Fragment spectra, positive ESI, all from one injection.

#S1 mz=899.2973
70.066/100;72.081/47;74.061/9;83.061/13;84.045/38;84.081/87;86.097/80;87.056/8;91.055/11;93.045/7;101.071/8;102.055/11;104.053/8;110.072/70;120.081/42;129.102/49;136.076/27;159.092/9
Fragments with one fitting formula: 159.092 C10H11N2+, 120.081 C8H10N+, 110.072 C5H8N3+, 102.055 C4H8NO2+, 101.071 C4H9N2O+, 93.045 C5H5N2+, 91.055 C7H7+, 87.056 C3H7N2O+, 86.097 C5H12N+, 84.081 C5H10N+, 84.045 C4H6NO+, 83.061 C4H7N2+, 74.061 C3H8NO+, 72.081 C4H10N+, 70.066 C4H8N+. Possible markers: 120.081 (phenylalanine immonium), 110.072 (histidine immonium), 84.081 (lysine or pipecolate immonium). Retention time: 352 s.

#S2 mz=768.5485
55.055/8 (C4H7+);56.050/10 (C3H6N+);67.055/9 (C5H7+);69.070/8 (C5H9+);70.066/40 (C4H8N+);72.081/23 (C4H10N+);81.070/9 (C6H9+);84.045/10 (C4H6NO+);84.081/33 (C5H10N+);86.097/66 (C5H12N+);91.055/11 (C7H7+);110.072/39;120.081/17 (C8H10N+);125.000/20 (C2H6O4P+);129.102/16;136.076/7 (C8H10NO+);184.073/100 (C5H15NO4P+);627.533/25
Best ion formula, uncertain: C43H79NO8P+. Retention time: 344 s.

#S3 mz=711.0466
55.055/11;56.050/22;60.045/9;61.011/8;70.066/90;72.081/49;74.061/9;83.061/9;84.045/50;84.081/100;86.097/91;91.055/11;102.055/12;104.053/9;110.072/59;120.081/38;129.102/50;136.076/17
Fragments with one fitting formula: 120.081 C8H10N+, 110.072 C5H8N3+, 102.055 C4H8NO2+, 91.055 C7H7+, 86.097 C5H12N+, 84.081 C5H10N+, 84.045 C4H6NO+, 83.061 C4H7N2+, 74.061 C3H8NO+, 72.081 C4H10N+, 70.066 C4H8N+, 60.045 C2H6NO+, 56.050 C3H6N+, 55.055 C4H7+. Possible markers: 120.081 (phenylalanine immonium), 110.072 (histidine immonium), 84.081 (lysine or pipecolate immonium). Retention time: 352 s.

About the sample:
Sample origin: Golden Syrian hamster
Mass spectrometer: Q Exactive Plus
Health: infected with Leishmania donovani
Material: spleen
Treatment: antibiotics
Method: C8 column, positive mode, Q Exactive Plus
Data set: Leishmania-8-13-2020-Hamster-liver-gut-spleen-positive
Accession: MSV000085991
